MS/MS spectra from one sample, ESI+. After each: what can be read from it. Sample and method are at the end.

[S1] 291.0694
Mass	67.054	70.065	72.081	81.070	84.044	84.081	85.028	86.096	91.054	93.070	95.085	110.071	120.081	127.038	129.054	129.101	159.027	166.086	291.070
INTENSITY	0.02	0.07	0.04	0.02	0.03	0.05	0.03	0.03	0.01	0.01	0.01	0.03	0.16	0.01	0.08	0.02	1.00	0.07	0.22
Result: [M+Na]+ of C10H12N4O5, probably Inosine, O=c1nc[nH]c2c1ncn2C1OC(CO)C(O)C1O. Class: Purine nucleosides. tR 0.6 min.
Peak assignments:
- m/z 291.070 C10H12N4NaO5+ precursor
- m/z 166.086 C9H12NO2+
- m/z 159.027 C5H4N4NaO+
- m/z 129.054 C6H9O3+
- m/z 120.081 C8H10N+
- m/z 84.081 C5H10N+
- m/z 70.065 C4H8N+
Possible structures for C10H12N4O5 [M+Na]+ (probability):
- Inosine, O=c1nc[nH]c2c1ncn2C1OC(CO)C(O)C1O: 82%
- not listed: 18%

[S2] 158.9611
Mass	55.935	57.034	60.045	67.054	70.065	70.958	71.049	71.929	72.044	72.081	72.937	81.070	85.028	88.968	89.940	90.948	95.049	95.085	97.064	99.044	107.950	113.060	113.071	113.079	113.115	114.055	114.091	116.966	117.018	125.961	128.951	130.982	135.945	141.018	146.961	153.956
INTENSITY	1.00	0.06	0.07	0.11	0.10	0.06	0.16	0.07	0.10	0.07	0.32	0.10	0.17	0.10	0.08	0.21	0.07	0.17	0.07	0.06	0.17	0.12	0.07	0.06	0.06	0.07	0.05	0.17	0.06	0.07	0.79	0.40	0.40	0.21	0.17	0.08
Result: Reads as inorganic or metal-containing ion. tR 0.6 min.

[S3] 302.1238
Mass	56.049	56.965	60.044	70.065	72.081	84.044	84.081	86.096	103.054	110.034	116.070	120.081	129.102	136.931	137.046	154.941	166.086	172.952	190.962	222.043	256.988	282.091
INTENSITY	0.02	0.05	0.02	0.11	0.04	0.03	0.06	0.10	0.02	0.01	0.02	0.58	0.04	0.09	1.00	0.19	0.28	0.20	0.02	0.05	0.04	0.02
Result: Formula candidates: C14H16N5O3+ 0.28; C14H24NO2S2+ 0.17. Fragments with one fitting formula: 137.046 C5H5N4O+, 120.081 C8H10N+, 86.096 C5H12N+, 84.081 C5H10N+, 70.065 C4H8N+. tR 0.6 min.

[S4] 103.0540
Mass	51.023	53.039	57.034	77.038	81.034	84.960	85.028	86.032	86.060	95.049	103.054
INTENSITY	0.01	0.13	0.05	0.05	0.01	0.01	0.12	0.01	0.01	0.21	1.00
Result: Ion formula C8H7+; adduct and structure open. Possibly formed in the source. tR 0.6 min.

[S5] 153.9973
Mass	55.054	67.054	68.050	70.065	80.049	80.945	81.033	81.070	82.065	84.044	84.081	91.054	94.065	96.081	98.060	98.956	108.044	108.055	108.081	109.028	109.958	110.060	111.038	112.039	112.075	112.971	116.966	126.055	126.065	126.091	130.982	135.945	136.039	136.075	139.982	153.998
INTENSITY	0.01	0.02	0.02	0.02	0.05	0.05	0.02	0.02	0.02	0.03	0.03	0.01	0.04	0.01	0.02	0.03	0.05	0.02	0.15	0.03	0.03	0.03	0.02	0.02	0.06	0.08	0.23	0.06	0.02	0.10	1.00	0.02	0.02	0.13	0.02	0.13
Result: Reads as inorganic or metal-containing ion. tR 0.7 min.

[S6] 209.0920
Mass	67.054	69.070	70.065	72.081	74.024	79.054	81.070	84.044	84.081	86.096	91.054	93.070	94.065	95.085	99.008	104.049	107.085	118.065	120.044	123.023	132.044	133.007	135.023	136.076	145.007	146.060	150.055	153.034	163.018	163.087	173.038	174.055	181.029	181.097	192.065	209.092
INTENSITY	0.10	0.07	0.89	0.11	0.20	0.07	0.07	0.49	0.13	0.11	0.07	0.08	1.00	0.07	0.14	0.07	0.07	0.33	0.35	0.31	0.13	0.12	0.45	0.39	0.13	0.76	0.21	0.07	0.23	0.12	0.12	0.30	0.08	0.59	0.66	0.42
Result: [M+H]+ of C10H12N2O3, probably Kynurenine, Nc1ccccc1C(=O)CC(N)C(=O)O. Class: Organooxygen compounds. tR 0.7 min.
Peak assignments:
- m/z 209.092 C10H13N2O3+ precursor
- m/z 192.065 C10H10NO3+ loss of NH3
- m/z 181.097 C9H13N2O2+ loss of CO
- m/z 174.055 C10H8NO2+ loss of H2O + NH3
- m/z 163.087 C9H11N2O+ loss of CH2O2
- m/z 150.055 C8H8NO2+ loss of C2H5NO
- m/z 146.060 C9H8NO+ loss of CH5NO2
- m/z 136.076 C8H10NO+ loss of C2H3NO2
- m/z 132.044 C8H6NO+ loss of C2H7NO2
- m/z 120.044 C7H6NO+ loss of C3H7NO2
- m/z 118.065 C8H8N+ loss of C2H5NO3
- m/z 107.085 C8H11+
- m/z 104.049 C7H6N+
- m/z 99.008 C4H3O3+
- m/z 95.085 C7H11+
- m/z 94.065 C6H8N+
- m/z 93.070 C7H9+
- m/z 91.054 C7H7+
- m/z 84.081 C5H10N+
- m/z 84.044 C4H6NO+
- m/z 81.070 C6H9+
- m/z 79.054 C6H7+
- m/z 74.024 C2H4NO2+
- m/z 72.081 C4H10N+
- m/z 70.065 C4H8N+
- m/z 69.070 C5H9+
- m/z 67.054 C5H7+
Possible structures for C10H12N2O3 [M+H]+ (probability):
- Kynurenine, Nc1ccccc1C(=O)CC(N)C(=O)O: 84%
- not listed: 16%

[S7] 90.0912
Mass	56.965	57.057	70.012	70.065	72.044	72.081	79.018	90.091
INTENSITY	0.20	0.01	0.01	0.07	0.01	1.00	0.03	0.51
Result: Tentatively Dimethylethanolamine, CN(C)CCO or a related isomer (C4H11NO, [M+H]+). Class: Organonitrogen compounds. tR 0.7 min.
Peak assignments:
- m/z 90.091 C4H12NO+ precursor
- m/z 72.081 C4H10N+ loss of H2O
Possible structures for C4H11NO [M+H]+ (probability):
- Dimethylethanolamine, CN(C)CCO: 49%
- not listed: 51%

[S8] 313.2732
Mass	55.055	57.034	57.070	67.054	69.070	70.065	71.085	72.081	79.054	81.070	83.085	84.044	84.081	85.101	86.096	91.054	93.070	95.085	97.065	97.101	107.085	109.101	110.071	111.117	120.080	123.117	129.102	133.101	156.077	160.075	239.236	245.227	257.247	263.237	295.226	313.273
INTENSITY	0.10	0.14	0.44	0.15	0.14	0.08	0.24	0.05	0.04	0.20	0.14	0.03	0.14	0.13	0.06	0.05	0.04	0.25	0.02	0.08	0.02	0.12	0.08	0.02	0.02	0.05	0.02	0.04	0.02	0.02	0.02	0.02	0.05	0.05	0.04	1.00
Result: Fragments with one fitting formula: 123.117 C9H15+, 110.071 C5H8N3+, 109.101 C8H13+, 97.101 C7H13+, 95.085 C7H11+, 93.070 C7H9+, 91.054 C7H7+, 86.096 C5H12N+, 85.101 C6H13+, 84.081 C5H10N+, 84.044 C4H6NO+, 83.085 C6H11+, 81.070 C6H9+, 79.054 C6H7+, 72.081 C4H10N+, 71.085 C5H11+, 70.065 C4H8N+, 69.070 C5H9+, 67.054 C5H7+, 57.070 C4H9+, 57.034 C3H5O+, 55.055 C4H7+. tR 0.7 min.

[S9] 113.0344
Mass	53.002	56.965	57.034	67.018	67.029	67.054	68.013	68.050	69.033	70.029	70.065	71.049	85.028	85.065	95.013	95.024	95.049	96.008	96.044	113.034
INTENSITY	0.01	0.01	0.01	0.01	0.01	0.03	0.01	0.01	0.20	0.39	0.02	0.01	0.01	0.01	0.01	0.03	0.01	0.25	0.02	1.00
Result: Tentatively Uracil, O=c1cc[nH]c(=O)[nH]1 or a related isomer (C4H4N2O2, [M+H]+). Class: Diazines. tR 0.7 min.
Peak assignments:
- m/z 113.034 C4H5N2O2+ precursor
- m/z 96.008 C4H2NO2+ loss of NH3
- m/z 95.024 C4H3N2O+ loss of H2O
- m/z 70.029 C3H4NO+ loss of HNCO
Possible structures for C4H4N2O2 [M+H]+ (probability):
- Uracil, O=c1cc[nH]c(=O)[nH]1: 40%
- not listed: 60%

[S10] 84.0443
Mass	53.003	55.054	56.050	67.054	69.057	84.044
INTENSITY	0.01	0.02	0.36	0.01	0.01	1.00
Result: Likely formula C4H5NO ([M+H]+, ion C4H6NO+). tR 0.7 min.
Peak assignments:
- m/z 84.044 C4H6NO+ precursor
- m/z 56.050 C3H6N+ loss of CO

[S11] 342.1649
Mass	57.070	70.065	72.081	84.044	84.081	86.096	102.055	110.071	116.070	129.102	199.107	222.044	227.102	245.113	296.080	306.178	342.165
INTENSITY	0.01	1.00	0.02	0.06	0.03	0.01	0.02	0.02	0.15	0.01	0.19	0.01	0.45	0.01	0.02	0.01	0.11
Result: [M+H]+ of C15H23N3O6; probably Pro-Glu-Pro, O=C(O)CCC(NC(=O)C1CCCN1)C(=O)N1CCCC1C(=O)O or a near isomer. Class: Polypeptides. tR 0.7 min.
Peak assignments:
- m/z 342.165 C15H24N3O6+ precursor
- m/z 227.102 C10H15N2O4+
- m/z 199.107 C9H15N2O3+
- m/z 116.070 C5H10NO2+
- m/z 84.044 C4H6NO+
- m/z 70.065 C4H8N+
Possible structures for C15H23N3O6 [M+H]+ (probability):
- Pro-Glu-Pro, O=C(O)CCC(NC(=O)C1CCCN1)C(=O)N1CCCC1C(=O)O: 73%
- not listed: 27%

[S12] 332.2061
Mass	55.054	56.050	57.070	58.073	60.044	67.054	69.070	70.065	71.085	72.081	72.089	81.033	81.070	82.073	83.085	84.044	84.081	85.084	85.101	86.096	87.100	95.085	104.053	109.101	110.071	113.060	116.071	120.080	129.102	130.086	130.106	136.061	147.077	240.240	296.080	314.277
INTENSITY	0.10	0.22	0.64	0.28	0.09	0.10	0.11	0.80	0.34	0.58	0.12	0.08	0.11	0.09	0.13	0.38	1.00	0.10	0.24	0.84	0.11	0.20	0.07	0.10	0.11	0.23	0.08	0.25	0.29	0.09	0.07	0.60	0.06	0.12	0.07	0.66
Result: Best ion formula, uncertain: C16H30NO6+. This scan alone may not settle the call. tR 0.7 min.
Peak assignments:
- m/z 130.086 C6H12NO2+
- m/z 120.080 C8H10N+
- m/z 116.071 C5H10NO2+
- m/z 113.060 C6H9O2+
- m/z 109.101 C8H13+
- m/z 95.085 C7H11+
- m/z 86.096 C5H12N+
- m/z 85.101 C6H13+
- m/z 84.081 C5H10N+
- m/z 84.044 C4H6NO+
- m/z 83.085 C6H11+
- m/z 81.070 C6H9+
- m/z 81.033 C5H5O+
- m/z 72.081 C4H10N+
- m/z 71.085 C5H11+
- m/z 70.065 C4H8N+
- m/z 69.070 C5H9+
- m/z 67.054 C5H7+
- m/z 60.044 C2H6NO+
- m/z 57.070 C4H9+
- m/z 56.050 C3H6N+
- m/z 55.054 C4H7+

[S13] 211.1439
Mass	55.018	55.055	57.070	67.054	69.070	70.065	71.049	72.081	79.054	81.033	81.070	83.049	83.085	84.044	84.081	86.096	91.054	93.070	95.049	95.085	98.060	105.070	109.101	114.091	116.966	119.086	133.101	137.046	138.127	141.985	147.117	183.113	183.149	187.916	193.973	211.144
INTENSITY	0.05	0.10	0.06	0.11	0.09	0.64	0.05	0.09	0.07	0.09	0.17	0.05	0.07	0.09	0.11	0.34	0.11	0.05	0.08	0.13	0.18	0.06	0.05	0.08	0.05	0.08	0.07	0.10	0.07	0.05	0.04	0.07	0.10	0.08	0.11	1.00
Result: Likely formula C11H18N2O2 ([M+H]+, ion C11H19N2O2+). Class: Carboxylic acids and derivatives. tR 0.7 min.
Peak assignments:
- m/z 211.144 C11H19N2O2+ precursor
- m/z 183.149 C10H19N2O+ loss of CO
- m/z 183.113 C9H15N2O2+ loss of C2H4
- m/z 138.127 C9H16N+ loss of C2H3NO2
- m/z 133.101 C10H13+ loss of CH6N2O2
- m/z 119.086 C9H11+ loss of C2H8N2O2
- m/z 114.091 C6H12NO+ loss of C5H7NO
- m/z 109.101 C8H13+
- m/z 105.070 C8H9+
- m/z 98.060 C5H8NO+
- m/z 95.085 C7H11+
- m/z 95.049 C6H7O+
- m/z 93.070 C7H9+
- m/z 91.054 C7H7+
- m/z 86.096 C5H12N+
- m/z 84.081 C5H10N+
- m/z 84.044 C4H6NO+
- m/z 83.085 C6H11+
- m/z 83.049 C5H7O+
- m/z 81.070 C6H9+
- m/z 81.033 C5H5O+
- m/z 79.054 C6H7+
- m/z 72.081 C4H10N+
- m/z 71.049 C4H7O+
- m/z 70.065 C4H8N+
- m/z 69.070 C5H9+
- m/z 67.054 C5H7+
- m/z 57.070 C4H9+
- m/z 55.055 C4H7+
- m/z 55.018 C3H3O+
Possible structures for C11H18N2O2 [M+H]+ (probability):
- Cyclo(proline-leucine), CC(C)CC1NC(=O)C2CCCN2C1=O: 20%
- not listed: 80%

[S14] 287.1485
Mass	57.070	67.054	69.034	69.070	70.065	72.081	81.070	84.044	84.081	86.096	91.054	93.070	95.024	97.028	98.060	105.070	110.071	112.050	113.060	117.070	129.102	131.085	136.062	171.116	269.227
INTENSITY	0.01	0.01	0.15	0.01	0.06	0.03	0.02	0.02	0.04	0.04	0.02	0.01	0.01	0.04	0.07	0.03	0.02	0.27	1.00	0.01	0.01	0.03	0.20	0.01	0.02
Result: [M+H]+ of C14H22O6; best candidate, uncertain: C=C(C)C(=O)OCCOCCOCCOC(=O)C(=C)C. tR 0.8 min.
Peak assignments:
- m/z 113.060 C6H9O2+
- m/z 97.028 C5H5O2+
- m/z 69.034 C4H5O+
Possible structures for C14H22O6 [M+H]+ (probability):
- C=C(C)C(=O)OCCOCCOCCOC(=O)C(=C)C: 68%
- not listed: 32%

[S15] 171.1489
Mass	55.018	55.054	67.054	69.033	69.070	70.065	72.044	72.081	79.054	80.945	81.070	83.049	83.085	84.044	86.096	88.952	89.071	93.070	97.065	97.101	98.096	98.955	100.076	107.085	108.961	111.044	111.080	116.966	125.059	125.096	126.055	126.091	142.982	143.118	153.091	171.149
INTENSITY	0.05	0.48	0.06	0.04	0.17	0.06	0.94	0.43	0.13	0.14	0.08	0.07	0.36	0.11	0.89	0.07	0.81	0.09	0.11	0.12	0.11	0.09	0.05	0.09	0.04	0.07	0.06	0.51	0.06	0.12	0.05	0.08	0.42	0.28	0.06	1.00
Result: Likely formula C9H18N2O ([M+H]+, ion C9H19N2O+). tR 0.8 min.
Peak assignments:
- m/z 171.149 C9H19N2O+ precursor
- m/z 143.118 C7H15N2O+ loss of C2H4
- m/z 126.091 C7H12NO+ loss of C2H7N
- m/z 125.096 C8H13O+ loss of CH6N2
- m/z 111.080 C7H11O+ loss of C2H8N2
- m/z 107.085 C8H11+ loss of CH8N2O
- m/z 100.076 C5H10NO+ loss of C4H9N
- m/z 98.096 C6H12N+ loss of C3H7NO
- m/z 97.101 C7H13+ loss of C2H6N2O
- m/z 97.065 C6H9O+ loss of C3H10N2
- m/z 93.070 C7H9+ loss of C2H10N2O
- m/z 89.071 C3H9N2O+ loss of C6H10
- m/z 86.096 C5H12N+ loss of C4H7NO
- m/z 84.044 C4H6NO+ loss of C5H13N
- m/z 83.085 C6H11+ loss of C3H8N2O
- m/z 83.049 C5H7O+ loss of C4H12N2
- m/z 81.070 C6H9+ loss of C3H10N2O
- m/z 79.054 C6H7+ loss of C3H12N2O
- m/z 72.081 C4H10N+ loss of C5H9NO
- m/z 72.044 C3H6NO+ loss of C6H13N
- m/z 70.065 C4H8N+
- m/z 69.070 C5H9+
- m/z 69.033 C4H5O+
- m/z 67.054 C5H7+
- m/z 55.054 C4H7+
- m/z 55.018 C3H3O+
Possible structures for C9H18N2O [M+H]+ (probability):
- 3-Cyclohexyl-1,1-dimethylurea, CN(C)C(=O)NC1CCCCC1: 15%
- [(E)-hex-2-enyl] N,N-dimethylcarbamimidate, CCCC=CCOC(=N)N(C)C: 4%
- not listed: 81%

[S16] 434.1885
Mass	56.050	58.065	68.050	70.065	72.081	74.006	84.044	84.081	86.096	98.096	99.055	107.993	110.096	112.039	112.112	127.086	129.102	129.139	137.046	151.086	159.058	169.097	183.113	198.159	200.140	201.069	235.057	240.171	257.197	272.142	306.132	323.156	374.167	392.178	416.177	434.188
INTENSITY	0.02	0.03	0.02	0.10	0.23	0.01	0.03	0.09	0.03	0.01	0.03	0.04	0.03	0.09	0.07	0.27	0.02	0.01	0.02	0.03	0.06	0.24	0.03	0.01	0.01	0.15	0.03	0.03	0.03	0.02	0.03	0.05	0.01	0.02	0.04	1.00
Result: Likely formula C17H31N5O4S2 ([M+H]+, ion C17H32N5O4S2+). Class: Carboxylic acids and derivatives. tR 0.8 min.
Peak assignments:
- m/z 434.188 C17H32N5O4S2+ precursor
- m/z 416.177 C17H30N5O3S2+ loss of H2O
- m/z 392.178 C15H30N5O3S2+ loss of C2H2O
- m/z 374.167 C15H28N5O2S2+ loss of C2H4O2
- m/z 323.156 C12H27N4O2S2+
- m/z 272.142 C12H22N3O2S+
- m/z 257.197 C12H25N4O2+
- m/z 240.171 C12H22N3O2+
- m/z 198.159 C10H20N3O+
- m/z 183.113 C9H15N2O2+
- m/z 169.097 C8H13N2O2+
- m/z 159.058 C6H11N2OS+
- m/z 151.086 C8H11N2O+
- m/z 129.139 C7H17N2+
- m/z 129.102 C6H13N2O+
- m/z 127.086 C6H11N2O+
- m/z 112.112 C7H14N+
- m/z 112.039 C5H6NO2+
- m/z 110.096 C7H12N+
- m/z 107.993 C2H6NS2+
- m/z 99.055 C4H7N2O+
- m/z 98.096 C6H12N+
- m/z 86.096 C5H12N+
- m/z 84.081 C5H10N+
- m/z 84.044 C4H6NO+
- m/z 74.006 C2H4NS+
- m/z 72.081 C4H10N+
- m/z 70.065 C4H8N+
- m/z 68.050 C4H6N+
- m/z 58.065 C3H8N+
- m/z 56.050 C3H6N+

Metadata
Acquired on: Q Exactive
Study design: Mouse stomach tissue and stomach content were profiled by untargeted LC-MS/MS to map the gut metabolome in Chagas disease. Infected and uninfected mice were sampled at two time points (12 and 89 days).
Run type: pooled QC
Method: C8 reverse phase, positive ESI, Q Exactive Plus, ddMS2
Dataset: Mice GIMap Stomach Positive
